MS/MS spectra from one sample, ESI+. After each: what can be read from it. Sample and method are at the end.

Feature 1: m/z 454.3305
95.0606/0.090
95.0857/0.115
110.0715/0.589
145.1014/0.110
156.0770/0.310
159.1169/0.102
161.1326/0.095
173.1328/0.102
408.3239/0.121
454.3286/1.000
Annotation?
Ranked ion formulas (unconfirmed): C24H44N3O5+ (100% of fragment height). Neutral losses: CH2O2 to 408.3239. By mass alone: 173.1328 C13H17+, 161.1326 C12H17+, 159.1169 C12H15+, 145.1014 C11H13+, 95.0857 C7H11+, 95.0606 C5H7N2+. Retention time: 3.7 min.

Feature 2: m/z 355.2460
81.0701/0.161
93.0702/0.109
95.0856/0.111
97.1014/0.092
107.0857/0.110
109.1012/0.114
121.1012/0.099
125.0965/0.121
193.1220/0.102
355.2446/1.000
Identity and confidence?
By mass alone: 109.1012 C8H13+, 107.0857 C8H11+, 97.1014 C7H13+, 95.0856 C7H11+, 93.0702 C7H9+, 81.0701 C6H9+. Retention time: 3.7 min.

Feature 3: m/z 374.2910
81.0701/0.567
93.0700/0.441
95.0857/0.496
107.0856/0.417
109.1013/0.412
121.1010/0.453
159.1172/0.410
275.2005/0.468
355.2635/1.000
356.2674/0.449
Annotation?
Likely formula C20H36O5 ([M+NH4]+, ion C20H40NO5+). Retention time: 3.7 min.
Assigned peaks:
  81.0701 = C6H9+
  93.0700 = C7H9+
  95.0857 = C7H11+
  107.0856 = C8H11+
  109.1013 = C8H13+
  159.1172 = C12H15+
  275.2005 = C18H27O2+ (C2H13NO3 lost)

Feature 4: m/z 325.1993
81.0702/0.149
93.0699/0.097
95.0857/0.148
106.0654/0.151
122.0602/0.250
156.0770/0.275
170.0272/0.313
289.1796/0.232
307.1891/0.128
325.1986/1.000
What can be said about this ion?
Neutral losses: H2O to 307.1891, 2 H2O to 289.1796. By mass alone: 106.0654 C7H8N+, 95.0857 C7H11+, 93.0699 C7H9+, 81.0702 C6H9+. Retention time: 3.7 min.

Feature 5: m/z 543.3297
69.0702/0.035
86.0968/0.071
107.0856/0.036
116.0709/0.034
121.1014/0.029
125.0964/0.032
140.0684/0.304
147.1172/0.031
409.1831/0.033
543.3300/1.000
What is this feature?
By mass alone: 147.1172 C11H15+, 116.0709 C5H10NO2+, 107.0856 C8H11+, 86.0968 C5H12N+, 69.0702 C5H9+. Commonly read as 86.0968 (leucine or isoleucine immonium), though other structures fit. Retention time: 3.7 min.

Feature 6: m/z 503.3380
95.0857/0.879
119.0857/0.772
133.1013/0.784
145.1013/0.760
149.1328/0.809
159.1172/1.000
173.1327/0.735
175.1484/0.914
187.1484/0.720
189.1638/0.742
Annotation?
Likely formula C30H46O6 ([M+H]+, ion C30H47O6+). This scan alone may not settle the call. Retention time: 3.7 min.
Assigned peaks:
  95.0857 = C7H11+
  119.0857 = C9H11+
  145.1013 = C11H13+
  149.1328 = C11H17+
  159.1172 = C12H15+
  173.1327 = C13H17+
  175.1484 = C13H19+
  187.1484 = C14H19+
  189.1638 = C14H21+

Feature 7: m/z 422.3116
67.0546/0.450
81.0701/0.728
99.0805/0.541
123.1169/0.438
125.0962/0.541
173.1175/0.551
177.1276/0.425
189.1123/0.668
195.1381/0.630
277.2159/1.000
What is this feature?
Probably MG 18:1;O3, C21H40O7, as [M+NH4]+. Retention time: 3.7 min.
Assigned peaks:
  67.0546 = C5H7+
  81.0701 = C6H9+
  99.0805 = C6H11O+
  123.1169 = C9H15+
  125.0962 = C8H13O+
  173.1175 = C9H17O3+
  177.1276 = C12H17O+
  189.1123 = C9H17O4+
  195.1381 = C12H19O2+
  277.2159 = C18H29O2+ (C3H15NO5 lost)

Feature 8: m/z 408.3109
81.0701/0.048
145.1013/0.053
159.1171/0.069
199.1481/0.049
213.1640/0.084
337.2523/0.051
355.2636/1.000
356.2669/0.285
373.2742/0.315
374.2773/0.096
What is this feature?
[M+NH4]+ of C24H38O4; a weak lead is 7alpha-hydroxy-3-oxo-5beta-cholan-24-oate, CC(CCC(=O)O)C1CCC2C3C(O)CC4CC(=O)CCC4(C)C3CCC12C or something close to it. Retention time: 3.7 min.
Assigned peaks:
  81.0701 = C6H9+
  145.1013 = C11H13+
  159.1171 = C12H15+
  199.1481 = C15H19+
  213.1640 = C16H21+ (C8H21NO4 lost)
  337.2523 = C24H33O+ (H9NO3 lost)
  355.2636 = C24H35O2+ (2 H2O + NH3 lost)
  373.2742 = C24H37O3+ (H2O + NH3 lost)
Ranked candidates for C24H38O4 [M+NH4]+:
  Apocholic acid, CC(CCC(=O)O)C1CCC2=C3CCC4CC(O)CCC4(C)C3CC(O)C21C, p=0.30
  7alpha-hydroxy-3-oxo-5beta-cholan-24-oate, CC(CCC(=O)O)C1CCC2C3C(O)CC4CC(=O)CCC4(C)C3CCC12C, p=0.12
  something else, p=0.58

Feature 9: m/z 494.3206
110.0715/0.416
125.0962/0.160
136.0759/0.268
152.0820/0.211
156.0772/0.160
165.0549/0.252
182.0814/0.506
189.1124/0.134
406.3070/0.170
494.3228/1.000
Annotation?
Best ion formula, uncertain: C26H44N3O6+. Retention time: 3.7 min.
Assigned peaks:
  110.0715 = C5H8N3+
  125.0962 = C8H13O+
  136.0759 = C8H10NO+
  152.0820 = C7H10N3O+
  156.0772 = C6H10N3O2+
  165.0549 = C9H9O3+
  182.0814 = C9H12NO3+
  189.1124 = C9H17O4+
  406.3070 = C23H40N3O3+ (C3H4O3 lost)
  494.3228 = precursor
Ranked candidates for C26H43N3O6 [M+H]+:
  CC(=O)N(C(=O)CCCCCCCCCCCCCCCCC(=O)O)C(Cc1cnc[nH]1)C(=O)O (in silico), p=0.12
  something else, p=0.88

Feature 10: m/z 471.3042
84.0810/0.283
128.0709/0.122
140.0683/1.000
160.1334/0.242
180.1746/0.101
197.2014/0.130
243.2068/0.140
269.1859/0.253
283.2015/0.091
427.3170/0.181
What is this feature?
Neutral losses: CO2 to 427.3170. By mass alone: 84.0810 C5H10N+. Commonly read as 84.0810 (lysine or pipecolate immonium), though other structures fit. Retention time: 3.8 min.

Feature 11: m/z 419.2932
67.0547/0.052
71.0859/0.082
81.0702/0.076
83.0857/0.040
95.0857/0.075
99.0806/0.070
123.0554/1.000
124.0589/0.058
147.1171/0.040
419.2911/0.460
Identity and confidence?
Ranked ion formulas (unconfirmed): C21H43N2O4S+ (95% of fragment height). By mass alone: 95.0857 C7H11+, 81.0702 C6H9+, 71.0859 C5H11+, 67.0547 C5H7+. Retention time: 3.8 min.

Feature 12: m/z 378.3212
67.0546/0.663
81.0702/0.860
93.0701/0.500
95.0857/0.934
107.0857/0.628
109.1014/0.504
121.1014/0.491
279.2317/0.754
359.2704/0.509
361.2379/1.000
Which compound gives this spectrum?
Best ion formula, uncertain: C20H44NO5+. This scan alone may not settle the call. Retention time: 3.8 min.
Assigned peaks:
  67.0546 = C5H7+
  81.0702 = C6H9+
  93.0701 = C7H9+
  95.0857 = C7H11+
  107.0857 = C8H11+
  109.1014 = C8H13+
  279.2317 = C18H31O2+ (C2H13NO3 lost)

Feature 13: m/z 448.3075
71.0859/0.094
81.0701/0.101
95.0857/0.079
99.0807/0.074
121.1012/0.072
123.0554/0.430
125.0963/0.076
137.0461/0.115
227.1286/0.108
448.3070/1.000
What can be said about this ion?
Best ion formula, uncertain: C26H42NO5+. This scan alone may not settle the call. Retention time: 3.8 min.
Assigned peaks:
  71.0859 = C5H11+
  81.0701 = C6H9+
  95.0857 = C7H11+
  99.0807 = C6H11O+
  125.0963 = C8H13O+
  227.1286 = C12H19O4+
  448.3070 = precursor

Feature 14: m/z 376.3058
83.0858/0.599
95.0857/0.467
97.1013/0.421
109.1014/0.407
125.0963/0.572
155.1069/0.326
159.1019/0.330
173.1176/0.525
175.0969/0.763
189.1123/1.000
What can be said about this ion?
Likely formula C20H38O5 ([M+NH4]+, ion C20H42NO5+). Retention time: 3.8 min.
Assigned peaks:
  83.0858 = C6H11+
  95.0857 = C7H11+
  97.1013 = C7H13+
  109.1014 = C8H13+
  125.0963 = C8H13O+
  155.1069 = C9H15O2+
  159.1019 = C8H15O3+
  173.1176 = C9H17O3+
  175.0969 = C8H15O4+
  189.1123 = C9H17O4+ (C11H25NO lost)

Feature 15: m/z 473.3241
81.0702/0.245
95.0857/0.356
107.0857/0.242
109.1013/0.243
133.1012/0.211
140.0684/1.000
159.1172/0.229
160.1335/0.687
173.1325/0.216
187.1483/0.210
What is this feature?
Best ion formula, uncertain: C29H45O5+. Retention time: 3.8 min.
Assigned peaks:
  81.0702 = C6H9+
  95.0857 = C7H11+
  107.0857 = C8H11+
  109.1013 = C8H13+
  159.1172 = C12H15+
  173.1325 = C13H17+
  187.1483 = C14H19+

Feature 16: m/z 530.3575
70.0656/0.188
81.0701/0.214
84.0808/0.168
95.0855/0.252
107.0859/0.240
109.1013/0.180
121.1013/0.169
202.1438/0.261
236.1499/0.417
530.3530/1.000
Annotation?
Ranked ion formulas (unconfirmed): C30H48N3O5+ (100% of fragment height). By mass alone: 109.1013 C8H13+, 107.0859 C8H11+, 95.0855 C7H11+, 84.0808 C5H10N+, 81.0701 C6H9+, 70.0656 C4H8N+. Commonly read as 84.0808 (lysine or pipecolate immonium), 70.0656 (proline immonium), though other structures fit. Retention time: 3.8 min.

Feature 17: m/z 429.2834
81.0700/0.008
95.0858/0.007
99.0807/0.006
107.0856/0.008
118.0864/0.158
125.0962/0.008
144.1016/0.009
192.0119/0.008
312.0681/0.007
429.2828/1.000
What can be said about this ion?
Best ion formula, uncertain: C21H42NaO7+. This ion alone may not settle the call. Retention time: 3.8 min.

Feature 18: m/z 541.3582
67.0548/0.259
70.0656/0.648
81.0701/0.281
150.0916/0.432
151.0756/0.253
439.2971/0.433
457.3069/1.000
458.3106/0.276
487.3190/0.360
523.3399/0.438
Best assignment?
By mass alone: 81.0701 C6H9+, 70.0656 C4H8N+, 67.0548 C5H7+. Commonly read as 70.0656 (proline immonium), though other structures fit. Retention time: 3.8 min.

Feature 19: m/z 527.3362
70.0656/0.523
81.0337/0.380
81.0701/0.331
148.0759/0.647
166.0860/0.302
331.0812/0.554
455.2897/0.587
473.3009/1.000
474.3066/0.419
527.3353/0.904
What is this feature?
Likely formula C27H46N2O8 ([M+H]+, ion C27H47N2O8+). Retention time: 3.8 min.
Assigned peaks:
  70.0656 = C4H8N+
  81.0337 = C5H5O+
  81.0701 = C6H9+
  148.0759 = C9H10NO+
  166.0860 = C9H12NO2+
  455.2897 = C27H39N2O4+ (H8O4 lost)
  473.3009 = C27H41N2O5+ (3 H2O lost)
  527.3353 = precursor

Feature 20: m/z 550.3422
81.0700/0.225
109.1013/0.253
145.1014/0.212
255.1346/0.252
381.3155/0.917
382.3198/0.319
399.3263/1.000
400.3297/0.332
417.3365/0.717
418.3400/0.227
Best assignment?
Ion formula C27H52NO8S+; adduct and structure open. Retention time: 3.8 min.

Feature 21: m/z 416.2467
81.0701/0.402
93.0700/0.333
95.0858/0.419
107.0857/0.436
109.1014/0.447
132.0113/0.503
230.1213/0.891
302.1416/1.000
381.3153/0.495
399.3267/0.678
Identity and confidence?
Best ion formula, uncertain: C21H38NO5S+. This scan alone may not settle the call. Retention time: 3.8 min.
Assigned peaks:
  81.0701 = C6H9+
  93.0700 = C7H9+
  95.0858 = C7H11+
  107.0857 = C8H11+
  109.1014 = C8H13+
  132.0113 = C4H6NO2S+
  230.1213 = C11H20NO2S+ (C10H18O3 lost)
  302.1416 = C14H24NO4S+ (C7H14O lost)

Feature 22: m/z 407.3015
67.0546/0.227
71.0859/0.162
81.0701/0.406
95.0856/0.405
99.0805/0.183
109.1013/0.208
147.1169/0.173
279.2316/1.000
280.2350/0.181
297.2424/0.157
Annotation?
Likely formula C21H42O7 ([M+H]+, ion C21H43O7+). Retention time: 3.8 min.
Assigned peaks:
  67.0546 = C5H7+
  71.0859 = C5H11+
  81.0701 = C6H9+
  95.0856 = C7H11+
  99.0805 = C6H11O+
  109.1013 = C8H13+
  147.1169 = C11H15+
  279.2316 = C18H31O2+ (C3H12O5 lost)
  297.2424 = C18H33O3+ (C3H10O4 lost)

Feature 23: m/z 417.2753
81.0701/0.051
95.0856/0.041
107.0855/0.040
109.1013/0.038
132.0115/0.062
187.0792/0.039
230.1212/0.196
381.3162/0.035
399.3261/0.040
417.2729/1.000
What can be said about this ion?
By mass alone: 109.1013 C8H13+, 107.0855 C8H11+, 95.0856 C7H11+, 81.0701 C6H9+. Retention time: 3.9 min.

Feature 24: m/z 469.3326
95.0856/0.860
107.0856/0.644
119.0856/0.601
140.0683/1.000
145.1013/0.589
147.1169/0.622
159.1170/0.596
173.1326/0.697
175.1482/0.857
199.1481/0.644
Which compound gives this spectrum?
By mass alone: 173.1326 C13H17+, 159.1170 C12H15+, 147.1169 C11H15+, 145.1013 C11H13+, 119.0856 C9H11+, 107.0856 C8H11+, 95.0856 C7H11+. Retention time: 3.9 min.

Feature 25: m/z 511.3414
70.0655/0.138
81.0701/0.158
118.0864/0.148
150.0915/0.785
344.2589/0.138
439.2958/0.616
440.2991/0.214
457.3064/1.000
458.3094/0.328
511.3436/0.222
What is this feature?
Best ion formula, uncertain: C27H47N2O7+. This scan alone may not settle the call. Retention time: 3.9 min.
Assigned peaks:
  70.0655 = C4H8N+
  81.0701 = C6H9+
  118.0864 = C5H12NO2+
  150.0915 = C9H12NO+
  344.2589 = C22H34NO2+ (C5H13NO5 lost)
  439.2958 = C27H39N2O3+ (H8O4 lost)
  457.3064 = C27H41N2O4+ (3 H2O lost)
  511.3436 = precursor

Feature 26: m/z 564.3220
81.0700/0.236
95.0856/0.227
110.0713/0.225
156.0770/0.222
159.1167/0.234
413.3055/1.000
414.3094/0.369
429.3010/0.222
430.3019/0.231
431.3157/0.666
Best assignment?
Ion formula C27H50NO9S+; adduct and structure open. This scan alone may not settle the call. Retention time: 3.9 min.

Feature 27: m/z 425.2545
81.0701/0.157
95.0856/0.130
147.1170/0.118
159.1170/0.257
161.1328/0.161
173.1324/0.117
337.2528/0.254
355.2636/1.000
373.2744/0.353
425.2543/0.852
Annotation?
Best ion formula, uncertain: C23H37O7+. This ion alone may not settle the call. Retention time: 3.9 min.

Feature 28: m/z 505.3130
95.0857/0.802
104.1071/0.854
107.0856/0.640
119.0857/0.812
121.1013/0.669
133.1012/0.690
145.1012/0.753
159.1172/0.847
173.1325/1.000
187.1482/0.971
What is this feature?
Likely formula C29H44O7 ([M+H]+, ion C29H45O7+). Retention time: 3.9 min.
Assigned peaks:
  95.0857 = C7H11+
  107.0856 = C8H11+
  119.0857 = C9H11+
  145.1012 = C11H13+
  159.1172 = C12H15+
  173.1325 = C13H17+
  187.1482 = C14H19+

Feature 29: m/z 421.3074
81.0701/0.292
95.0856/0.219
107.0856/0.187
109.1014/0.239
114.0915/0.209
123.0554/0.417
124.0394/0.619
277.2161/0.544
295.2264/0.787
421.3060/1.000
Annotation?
By mass alone: 109.1014 C8H13+, 107.0856 C8H11+, 95.0856 C7H11+, 81.0701 C6H9+. Retention time: 3.9 min.

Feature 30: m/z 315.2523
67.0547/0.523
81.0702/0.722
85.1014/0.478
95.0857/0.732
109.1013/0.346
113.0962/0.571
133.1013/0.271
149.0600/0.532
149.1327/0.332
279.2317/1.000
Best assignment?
Likely formula C18H34O4 ([M+H]+, ion C18H35O4+). Retention time: 3.9 min.
Assigned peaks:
  67.0547 = C5H7+
  81.0702 = C6H9+
  85.1014 = C6H13+
  95.0857 = C7H11+
  109.1013 = C8H13+
  113.0962 = C7H13O+
  149.1327 = C11H17+ (C7H18O4 lost)
  279.2317 = C18H31O2+ (2 H2O lost)

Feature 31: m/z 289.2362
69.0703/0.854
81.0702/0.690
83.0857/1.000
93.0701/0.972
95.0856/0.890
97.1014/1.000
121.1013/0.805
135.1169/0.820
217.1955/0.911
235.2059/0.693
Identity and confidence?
Likely formula C16H32O4 ([M+H]+, ion C16H33O4+). Retention time: 4.0 min.
Assigned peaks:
  69.0703 = C5H9+
  81.0702 = C6H9+
  83.0857 = C6H11+
  93.0701 = C7H9+ (C9H24O4 lost)
  95.0856 = C7H11+ (C9H22O4 lost)
  97.1014 = C7H13+ (C9H20O4 lost)
  135.1169 = C10H15+ (C6H18O4 lost)
  217.1955 = C16H25+ (H8O4 lost)
  235.2059 = C16H27O+ (3 H2O lost)
Ranked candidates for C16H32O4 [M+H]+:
  10,16-dihydroxyhexadecanoic acid, O=C(O)CCCCCCCCC(O)CCCCCCO, p=0.13
  9,16-dihydroxy-palmitic acid, O=C(O)CCCCCCCC(O)CCCCCCCO, p=0.05
  11,16-dihydroxyhexadecanoic acid, O=C(O)CCCCCCCCCC(O)CCCCCO, p=0.03
  something else, p=0.79

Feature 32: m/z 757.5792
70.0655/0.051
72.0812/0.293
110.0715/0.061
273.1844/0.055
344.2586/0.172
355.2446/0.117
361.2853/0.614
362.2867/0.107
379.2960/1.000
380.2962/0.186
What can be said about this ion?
Best ion formula, uncertain: C44H77N4O6+. Retention time: 4.0 min.
Assigned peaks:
  70.0655 = C4H8N+
  72.0812 = C4H10N+
  110.0715 = C5H8N3+
  273.1844 = C18H25O2+
  344.2586 = C22H34NO2+
  355.2446 = C27H31+
  361.2853 = C22H37N2O2+
  379.2960 = C22H39N2O3+
  380.2962 = C26H38NO+

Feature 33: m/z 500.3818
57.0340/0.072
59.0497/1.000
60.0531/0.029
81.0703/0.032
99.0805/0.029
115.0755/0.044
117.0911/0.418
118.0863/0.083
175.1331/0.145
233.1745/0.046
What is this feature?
Likely PPG (8), CC(O)COC(C)COC(C)COC(C)COC(C)COC(C)COC(C)COC(C)CO (C24H50O9, [M+NH4]+). Retention time: 4.0 min.
Assigned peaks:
  57.0340 = C3H5O+
  59.0497 = C3H7O+
  115.0755 = C6H11O2+
  117.0911 = C6H13O2+
  175.1331 = C9H19O3+
  233.1745 = C12H25O4+
Ranked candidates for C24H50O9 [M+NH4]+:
  PPG (8), CC(O)COC(C)COC(C)COC(C)COC(C)COC(C)COC(C)COC(C)CO, p=0.71
  CC(O)COC(C)COC(C)COC(C)COCC(C)OCC(C)OCC(C)OCC(C)O, p=0.06
  something else, p=0.23

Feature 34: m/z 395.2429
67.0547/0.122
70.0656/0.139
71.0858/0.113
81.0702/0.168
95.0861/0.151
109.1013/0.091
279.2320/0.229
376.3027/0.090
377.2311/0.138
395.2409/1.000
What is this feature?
Neutral losses: H2O to 377.2311. By mass alone: 109.1013 C8H13+, 95.0861 C7H11+, 81.0702 C6H9+, 71.0858 C5H11+, 70.0656 C4H8N+, 67.0547 C5H7+. Commonly read as 70.0656 (proline immonium), though other structures fit. Retention time: 4.0 min.

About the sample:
Species: Mus musculus
Instrument: Q Exactive
Run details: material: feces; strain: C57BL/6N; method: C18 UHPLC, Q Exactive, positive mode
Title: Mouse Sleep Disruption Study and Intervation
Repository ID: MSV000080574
